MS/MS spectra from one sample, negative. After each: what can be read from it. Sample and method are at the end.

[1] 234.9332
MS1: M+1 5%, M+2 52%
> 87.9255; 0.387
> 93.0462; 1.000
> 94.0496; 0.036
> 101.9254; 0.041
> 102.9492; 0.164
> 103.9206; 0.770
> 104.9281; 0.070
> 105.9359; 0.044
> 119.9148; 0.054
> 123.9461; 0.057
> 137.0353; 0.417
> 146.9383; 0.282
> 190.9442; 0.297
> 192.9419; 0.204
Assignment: Likely inorganic or metal-containing ion. RT = 3.1 min Energy setting: 40.

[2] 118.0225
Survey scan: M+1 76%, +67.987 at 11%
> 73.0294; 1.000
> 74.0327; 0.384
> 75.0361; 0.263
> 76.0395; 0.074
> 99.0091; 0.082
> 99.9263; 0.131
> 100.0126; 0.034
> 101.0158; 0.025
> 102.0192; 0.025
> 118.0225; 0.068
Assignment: [M-H]- of C4H6O4; best candidate, uncertain: Succinic acid, O=C(O)CCC(=O)O. The selected precursor is its M+1 isotope peak. RT = 3.0 min Energy setting: 40.

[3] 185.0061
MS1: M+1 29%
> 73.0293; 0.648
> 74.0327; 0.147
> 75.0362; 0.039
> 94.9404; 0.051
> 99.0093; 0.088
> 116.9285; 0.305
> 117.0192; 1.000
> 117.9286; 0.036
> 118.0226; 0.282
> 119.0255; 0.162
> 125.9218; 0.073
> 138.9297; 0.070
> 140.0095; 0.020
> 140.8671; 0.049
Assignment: Not annotated. RT = 3.0 min Energy setting: 40.

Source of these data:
Source: Caenorhabditis elegans
Run details: treatment: heat shock; method: negative mode; fraction: 4-4.5 min; fractionation: fraction 4-4.5 min
Project: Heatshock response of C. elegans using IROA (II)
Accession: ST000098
